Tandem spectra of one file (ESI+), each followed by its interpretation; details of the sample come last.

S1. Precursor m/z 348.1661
119.0487 9 (C8H7O+)
136.0527 5
151.0754 100 (C9H11O2+)
152.0822 11
194.0546 5
285.0780 7
Result: Likely COc1cc(CCO)ccc1OC1OC(CO)C(O)C(O)C1O or a close isomer (C15H22O8, [M+NH4]+). It comes off at 2.7 min.

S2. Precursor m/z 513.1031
135.0436 3
139.0388 14 (C7H7O3+)
181.0502 8 (C9H9O4+)
269.0453 37 (C15H9O5+)
270.0467 8
287.0560 17 (C15H11O6+)
297.0391 100 (C16H9O6+)
298.0428 20
315.0515 5 (C16H11O7+)
Result: Ion C25H21O12+, likely [M+H]+ of C25H20O12; structure open. It comes off at 3.0 min.

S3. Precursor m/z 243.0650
115.0552 5 (C9H7+)
141.0710 12 (C11H9+)
169.0642 11 (C12H9O+ (loss of C2H2O3))
197.0600 100 (C13H9O2+ (loss of CH2O2))
198.0634 11
225.0541 17
243.0646 6 (C14H11O4+ precursor)
Result: Ion C14H11O4+, likely [M+H]+ of C14H10O4; structure open. It comes off at 3.1 min.
Chance of each structure for C14H10O4 [M+H]+: piceatannolquinone, O=C1C=CC(C=Cc2cc(O)cc(O)c2)=CC1=O: 0.13; Moracin M, Oc1cc(O)cc(-c2cc3ccc(O)cc3o2)c1: 0.05; 4,5-dihydroxy-1,2-dihydroanthracene-9,10-dione, O=C1C2=C(C(=O)c3c(O)cccc31)C(O)=CCC2: 0.03; none of these: 0.79

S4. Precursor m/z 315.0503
105.0337 31 (C7H5O+)
149.0596 100
150.0619 7
154.0891 5
157.0677 6
163.0415 5
167.0495 6 (C12H7O+)
185.0571 5
213.0556 31 (C13H9O3+)
214.0594 7
223.0380 9
241.0499 33 (C14H9O4+ (loss of C2H2O3))
253.0497 6 (C15H9O4+ (loss of CH2O3))
259.0583 6
269.0443 52 (C15H9O5+ (loss of CH2O2))
270.0500 10
297.0393 35 (C16H9O6+ (loss of H2O))
298.0408 8
Result: Composition C16H11O7+; not identified further. It comes off at 3.1 min.

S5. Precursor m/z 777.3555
85.0658 4 (C5H9O+)
113.0599 3
123.0808 7 (C8H11O+)
135.1167 4
149.0960 12 (C10H13O+)
161.1326 5 (C12H17+)
163.1116 6 (C11H15O+)
167.1066 8 (C10H15O2+)
189.1279 6 (C13H17O+)
191.1060 15
207.1377 70 (C13H19O2+)
208.1411 11
209.1173 43 (C12H17O3+)
209.1524 4
210.1203 5
225.1485 12 (C13H21O3+)
227.1276 100 (C12H19O4+)
228.1306 14
Result: Ion formula probably C36H57O18+. It comes off at 3.2 min.
Chance of each structure for C18H28O9 [2M+H]+: 12:4+3O fatty acyl hexoside, O=C(O)CC1CCC(=O)C1CC=CCCOC1OC(CO)C(O)C(O)C1O: 0.30; CC=CC(CC1C(=O)CCC1CC(=O)O)OC1OC(CO)C(O)C(O)C1O: 0.08; none of these: 0.62

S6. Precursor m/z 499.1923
139.0365 8
152.0716 27 (C8H10NO2+)
166.0515 27
176.0348 10 (C9H6NO3+)
182.0429 12
194.0421 10
253.0492 8 (C15H9O4+)
257.1274 6
271.0608 17 (C15H11O5+)
271.1076 15 (C15H15N2O3+)
281.0435 20
283.1074 58
284.1110 15
289.1187 12 (C15H17N2O4+)
301.1179 80 (C16H17N2O4+)
302.1213 11
319.1297 100 (C16H19N2O5+)
320.1314 18
Result: Ion C22H31N2O11+, likely [M+H]+ of C22H30N2O11; structure open. It comes off at 3.3 min.

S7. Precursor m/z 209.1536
81.0718 24
83.0501 19 (C5H7O+)
91.0556 19
93.0704 27 (C7H9+)
95.0500 38 (C6H7O+)
95.0852 21 (C7H11+)
105.0710 79 (C8H9+)
107.0861 29 (C8H11+)
109.0648 100 (C7H9O+)
109.1010 15 (C8H13+)
119.0853 29 (C9H11+ (loss of C4H10O2))
121.1015 25 (C9H13+ (loss of C4H8O2))
123.1158 18
125.0942 20
131.0861 28 (C10H11+ (loss of C3H10O2))
133.1019 71 (C10H13+ (loss of C3H8O2))
135.0795 19
143.0835 16
Result: Ion C13H21O2+, likely [M+H]+ of C13H20O2; structure open. It comes off at 3.4 min.

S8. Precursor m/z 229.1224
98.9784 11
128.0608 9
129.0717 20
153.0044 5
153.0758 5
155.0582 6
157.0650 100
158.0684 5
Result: Candidate ion formulas, none certain: C15H17O2+ (score 0.46, explains 34%). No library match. It comes off at 3.5 min.

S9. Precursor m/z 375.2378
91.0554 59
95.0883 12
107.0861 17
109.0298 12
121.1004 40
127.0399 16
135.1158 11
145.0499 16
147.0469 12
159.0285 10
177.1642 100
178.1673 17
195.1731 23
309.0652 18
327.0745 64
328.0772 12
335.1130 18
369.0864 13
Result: Ion C19H35O7+, likely [M+H]+ of C19H34O7; structure open. It comes off at 3.6 min.

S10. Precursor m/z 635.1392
123.0441 13 (C7H7O2+)
193.0496 14 (C10H9O4+)
211.0601 4
257.0781 4
269.0439 16
270.0487 4
287.0554 11 (C15H11O6+)
297.0392 100 (C16H9O6+)
298.0418 18
315.0494 10 (C16H11O7+)
Result: Ion formula probably C32H27O14+. It comes off at 3.7 min.

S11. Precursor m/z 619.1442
107.0498 17 (C7H7O+)
147.0444 4 (C9H7O2+)
193.0496 20 (C10H9O4+)
269.0445 37 (C15H9O5+)
270.0479 6
287.0549 17 (C15H11O6+)
287.0889 4
297.0392 100 (C16H9O6+)
298.0425 18
315.0502 9 (C16H11O7+)
393.9702 8
413.9762 6
415.9717 6
455.9868 8
475.9928 10
477.9889 15
540.0056 45
558.0153 14
Result: Ion formula probably C32H27O13+. It comes off at 3.7 min.

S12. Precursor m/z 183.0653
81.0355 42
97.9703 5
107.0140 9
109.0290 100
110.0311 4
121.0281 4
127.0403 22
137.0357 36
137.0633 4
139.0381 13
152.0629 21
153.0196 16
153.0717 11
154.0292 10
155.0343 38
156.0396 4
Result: Composition C9H11O4+; not identified further. Possibly formed in the source. It comes off at 3.7 min.

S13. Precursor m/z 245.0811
129.0699 3
152.0622 15 (C12H8+•)
153.0701 100 (C12H9+ (loss of C2H4O4))
154.0726 9
171.0797 4
173.0607 3
181.0653 71 (C13H9O+ (loss of CH2O2 + H2O))
182.0692 8
197.0595 10 (C13H9O2+ (loss of CH4O2))
199.0754 27 (C13H11O2+ (loss of CH2O2))
200.0784 4
209.0593 12 (C14H9O2+ (loss of 2 H2O))
227.0706 5 (C14H11O3+ (loss of H2O))
Result: Tentatively piceatannol, Oc1cc(O)cc(C=Cc2ccc(O)c(O)c2)c1 or a related isomer (C14H12O4, [M+H]+). It comes off at 3.7 min.
Chance of each structure for C14H12O4 [M+H]+: piceatannol, Oc1cc(O)cc(C=Cc2ccc(O)c(O)c2)c1: 0.38; 4-[(E)-2-(3,4-dihydroxyphenyl)ethenyl]benzene-1,2-diol, Oc1ccc(C=Cc2ccc(O)c(O)c2)cc1O: 0.16; 3-[2-(2,3-dihydroxyphenyl)ethenyl]benzene-1,2-diol, Oc1cccc(C=Cc2cccc(O)c2O)c1O: 0.10; 9,10-dihydroanthracene-1,2,5,6-tetrol, Oc1ccc2c(c1O)Cc1ccc(O)c(O)c1C2: 0.07; 9,10-dihydrophenanthrene-2,3,5,6-tetrol, Oc1cc2c(cc1O)-c1c(ccc(O)c1O)CC2: 0.07; none of these: 0.22

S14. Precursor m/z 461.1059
123.0444 100 (C7H7O2+)
124.0477 12
145.0262 18 (C7H6NaO2+)
160.9909 6
179.0018 11
185.0419 23 (C6H10NaO5+)
197.0123 17
215.0227 15
219.0152 4
237.0306 5
239.0210 3
247.0128 4
307.0800 13 (C13H16NaO7+)
323.0444 13
341.0539 15
342.0560 4
373.0411 4
461.1048 26 (C20H22NaO11+ precursor)
Result: Tentatively Oreganol, O=C(OCc1ccc(OC2OC(CO)C(O)C(O)C2O)c(O)c1)c1ccc(O)c(O)c1 or a related isomer (C20H22O11, [M+Na]+). It comes off at 3.7 min.
Chance of each structure for C20H22O11 [M+Na]+: Oreganol, O=C(OCc1ccc(OC2OC(CO)C(O)C(O)C2O)c(O)c1)c1ccc(O)c(O)c1: 0.34; none of these: 0.66

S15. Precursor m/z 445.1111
107.0498 100 (C7H7O+)
108.0529 8
129.0311 9 (C7H6NaO+)
177.0152 3
185.0420 22 (C6H10NaO5+)
219.0181 6
237.0280 5
247.0125 11
271.0151 3
339.0682 8 (C13H16NaO9+)
373.0450 9
445.1115 18 (C20H22NaO10+ precursor)
Result: Ion C20H22NaO10+, likely [M+Na]+ of C20H22O10; structure open. A better scan would help confirm this. It comes off at 3.8 min.
Chance of each structure for C20H22O10 [M+Na]+: Amburoside A, O=C(OCc1ccc(OC2OC(CO)C(O)C(O)C2O)cc1)c1ccc(O)c(O)c1: 0.37; none of these: 0.63

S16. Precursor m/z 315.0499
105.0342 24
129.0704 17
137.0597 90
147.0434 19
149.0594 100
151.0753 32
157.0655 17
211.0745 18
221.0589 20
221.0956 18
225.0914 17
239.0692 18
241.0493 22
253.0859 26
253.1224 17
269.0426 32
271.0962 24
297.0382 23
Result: Ion formula probably C16H11O7+. It comes off at 3.8 min.

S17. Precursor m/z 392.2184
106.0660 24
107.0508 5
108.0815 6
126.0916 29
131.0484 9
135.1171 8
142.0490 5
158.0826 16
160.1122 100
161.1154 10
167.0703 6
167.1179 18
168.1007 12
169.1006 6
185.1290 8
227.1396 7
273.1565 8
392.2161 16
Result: Small ions: 167.1179 C9H15N2O+, 160.1122 C11H14N+, 135.1171 C10H15+, 126.0916 C7H12NO+, 108.0815 C7H10N+. Formula: undetermined. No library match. It comes off at 3.9 min.

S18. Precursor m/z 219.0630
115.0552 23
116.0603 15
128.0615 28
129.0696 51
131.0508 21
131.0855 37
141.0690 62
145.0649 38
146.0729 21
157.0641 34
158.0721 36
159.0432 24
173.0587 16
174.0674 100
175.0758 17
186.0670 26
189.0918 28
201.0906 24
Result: Ion formula probably C10H12NaO4+. Another ion of the same compound would help confirm this. Some main peaks are unassigned, so the spectrum may be mixed. It comes off at 3.9 min.

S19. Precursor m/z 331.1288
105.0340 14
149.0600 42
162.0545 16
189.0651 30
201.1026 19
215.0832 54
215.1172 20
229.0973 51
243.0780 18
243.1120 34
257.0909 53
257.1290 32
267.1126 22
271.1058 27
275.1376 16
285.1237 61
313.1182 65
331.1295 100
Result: Composition C17H19N2O5+; not identified further. It comes off at 4.0 min.

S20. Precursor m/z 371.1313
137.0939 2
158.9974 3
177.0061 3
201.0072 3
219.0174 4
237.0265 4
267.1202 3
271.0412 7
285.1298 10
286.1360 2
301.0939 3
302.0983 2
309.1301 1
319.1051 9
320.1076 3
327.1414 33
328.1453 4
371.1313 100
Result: Ion C15H24NaO9+, likely [M+Na]+ of C15H24O9; structure open. It comes off at 4.0 min.

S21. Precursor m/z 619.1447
107.0494 14 (C7H7O+)
193.0496 20 (C10H9O4+)
269.0438 33
270.0467 5
287.0551 30 (C15H11O6+)
287.0892 4
288.0592 4
297.0396 100 (C16H9O6+)
298.0424 19
315.0506 12 (C16H11O7+)
393.9694 8
413.9771 5
415.9721 6
455.9886 7
475.9942 9
477.9901 16
540.0054 44
558.0170 15
Result: Ion formula probably C32H27O13+. It comes off at 4.3 min.

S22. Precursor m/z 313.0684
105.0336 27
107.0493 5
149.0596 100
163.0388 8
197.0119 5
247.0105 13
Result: Candidate ion formulas, none certain: C10H18O9P+ (score 0.66, explains 78%); C15H14NaO6+ (score 0.13, explains 78%). If right, neutral C10H17O9P, [M+H]+. Assuming C10H18O9P+: peaks explained: 163.0388 C9H7O3+, 149.0596 C9H9O2+, 107.0493 C7H7O+, 105.0336 C7H5O+. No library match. It comes off at 4.6 min.

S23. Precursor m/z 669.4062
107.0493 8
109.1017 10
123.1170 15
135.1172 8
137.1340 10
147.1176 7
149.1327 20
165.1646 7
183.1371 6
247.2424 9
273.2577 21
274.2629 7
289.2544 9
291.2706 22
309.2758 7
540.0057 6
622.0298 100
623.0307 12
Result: Small ions: 165.1646 C12H21+, 149.1327 C11H17+, 147.1176 C11H15+, 135.1172 C10H15+, 123.1170 C9H15+, 109.1017 C8H13+, 107.0493 C7H7O+. Formula: undetermined. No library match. It comes off at 4.7 min.

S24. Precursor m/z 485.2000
123.0441 5 (C7H7O2+)
133.1044 8
139.0396 7 (C7H7O3+)
147.1184 7
163.0397 65 (C9H7O3+)
203.1807 29 (C15H23+)
227.0548 4 (C10H11O6+)
237.1458 13 (C12H22NaO3+)
381.1912 4 (C20H29O7+)
399.1992 17 (C18H32NaO8+ (loss of C3H2O3))
441.2082 48
442.2152 19
485.2004 100 (C21H34NaO11+ precursor)
Result: Ion formula probably C21H34NaO11+. It comes off at 4.8 min.

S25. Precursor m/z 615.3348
95.0857 2 (C7H11+)
107.0480 3
163.0389 3 (C9H7O3+)
245.0624 9
285.0763 32 (C16H13O5+)
289.0534 54 (C9H14NaO9+)
290.0558 7
349.2700 15
350.2731 2
367.2798 13
368.2861 4
529.3355 4 (C26H50NaO9+ (loss of C3H2O3))
553.3297 3
571.3492 22
572.3467 7
597.3248 7 (C29H50NaO11+ (loss of H2O))
613.3152 4
615.3348 100 (C29H52NaO12+ precursor)
Result: Ion C29H52NaO12+, likely [M+Na]+ of C29H52O12; structure open. It comes off at 5.0 min.

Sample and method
Source given for the study: food metagenome
Acquired on: maXis
Study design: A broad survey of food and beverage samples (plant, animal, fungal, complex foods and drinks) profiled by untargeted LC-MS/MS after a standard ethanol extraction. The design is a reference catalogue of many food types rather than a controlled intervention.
Material: Marjoram
Food category: food_source_plant
Setting: solid material, frozen
Method: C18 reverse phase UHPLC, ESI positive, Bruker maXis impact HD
Extract: ethanol-water (19:1)
Data set: GFOP - Food - Beverage - Data set 1
